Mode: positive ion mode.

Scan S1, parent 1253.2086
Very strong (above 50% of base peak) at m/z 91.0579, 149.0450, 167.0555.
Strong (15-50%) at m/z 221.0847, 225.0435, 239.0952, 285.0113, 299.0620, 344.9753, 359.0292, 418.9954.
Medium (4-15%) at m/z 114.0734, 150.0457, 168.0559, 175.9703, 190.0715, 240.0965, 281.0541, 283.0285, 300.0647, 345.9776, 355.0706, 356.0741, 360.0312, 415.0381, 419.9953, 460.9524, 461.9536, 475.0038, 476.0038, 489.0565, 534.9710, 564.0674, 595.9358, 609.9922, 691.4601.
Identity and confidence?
Likely siloxane background ion. Observed at 774 s.

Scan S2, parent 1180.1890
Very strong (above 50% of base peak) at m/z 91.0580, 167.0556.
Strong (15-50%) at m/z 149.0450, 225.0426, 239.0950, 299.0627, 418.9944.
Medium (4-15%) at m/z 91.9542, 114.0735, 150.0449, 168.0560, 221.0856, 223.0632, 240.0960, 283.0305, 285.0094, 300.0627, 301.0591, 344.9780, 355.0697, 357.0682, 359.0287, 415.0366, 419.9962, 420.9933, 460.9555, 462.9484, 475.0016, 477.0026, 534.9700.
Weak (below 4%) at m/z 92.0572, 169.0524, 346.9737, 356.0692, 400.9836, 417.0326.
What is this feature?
Likely siloxane background ion. Observed at 717 s.

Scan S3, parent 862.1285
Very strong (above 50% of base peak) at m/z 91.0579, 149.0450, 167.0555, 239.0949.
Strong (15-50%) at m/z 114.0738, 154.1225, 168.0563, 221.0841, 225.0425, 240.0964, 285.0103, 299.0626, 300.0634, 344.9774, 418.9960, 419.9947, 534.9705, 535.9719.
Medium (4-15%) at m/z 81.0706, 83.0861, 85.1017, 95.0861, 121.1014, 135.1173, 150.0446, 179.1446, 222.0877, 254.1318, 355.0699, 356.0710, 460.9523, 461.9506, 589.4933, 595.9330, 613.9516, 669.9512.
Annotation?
Small ions: 149.0450 C5H9O5+, 135.1173 C10H15+, 121.1014 C9H13+, 95.0861 C7H11+, 85.1017 C6H13+, 83.0861 C6H11+, 81.0706 C6H9+. No formula scored well. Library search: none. Observed at 776 s.

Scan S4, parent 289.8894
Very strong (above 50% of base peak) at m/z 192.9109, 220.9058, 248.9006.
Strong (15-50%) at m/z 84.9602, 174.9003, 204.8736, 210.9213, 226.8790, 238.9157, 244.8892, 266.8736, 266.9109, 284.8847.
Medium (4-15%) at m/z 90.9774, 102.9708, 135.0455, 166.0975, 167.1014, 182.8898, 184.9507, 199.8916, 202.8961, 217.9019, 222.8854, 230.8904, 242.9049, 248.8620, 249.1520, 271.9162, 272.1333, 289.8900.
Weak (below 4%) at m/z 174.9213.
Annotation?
Likely inorganic or metal-containing ion. Observed at 790 s.

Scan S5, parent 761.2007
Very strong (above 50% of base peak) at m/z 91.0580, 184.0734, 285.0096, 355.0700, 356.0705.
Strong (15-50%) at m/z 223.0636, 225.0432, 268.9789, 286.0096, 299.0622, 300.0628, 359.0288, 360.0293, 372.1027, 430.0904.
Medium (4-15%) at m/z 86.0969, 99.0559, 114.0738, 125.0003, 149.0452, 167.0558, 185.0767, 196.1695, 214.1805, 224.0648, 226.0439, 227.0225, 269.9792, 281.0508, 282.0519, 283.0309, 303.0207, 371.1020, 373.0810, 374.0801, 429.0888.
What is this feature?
Likely siloxane background ion. A better scan would help confirm this. Observed at 727 s.

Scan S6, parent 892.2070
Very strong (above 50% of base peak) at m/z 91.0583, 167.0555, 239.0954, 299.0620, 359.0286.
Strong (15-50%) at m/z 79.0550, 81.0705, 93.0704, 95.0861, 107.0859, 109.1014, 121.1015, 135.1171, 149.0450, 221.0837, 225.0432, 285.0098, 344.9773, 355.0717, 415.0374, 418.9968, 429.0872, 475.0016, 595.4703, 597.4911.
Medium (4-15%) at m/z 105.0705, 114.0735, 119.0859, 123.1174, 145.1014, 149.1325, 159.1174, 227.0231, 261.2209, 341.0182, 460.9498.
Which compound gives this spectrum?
Likely siloxane background ion. Observed at 776 s.

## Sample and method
Source given for the study: environmental samples
Mass spectrometer: Q Exactive
Preparation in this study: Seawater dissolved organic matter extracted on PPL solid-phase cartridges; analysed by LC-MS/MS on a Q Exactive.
Sample metadata: extract: PPL solid phase extraction; material: seawater dissolved organic matter (PPL extract); setting: coastal survey (SMART)
Study: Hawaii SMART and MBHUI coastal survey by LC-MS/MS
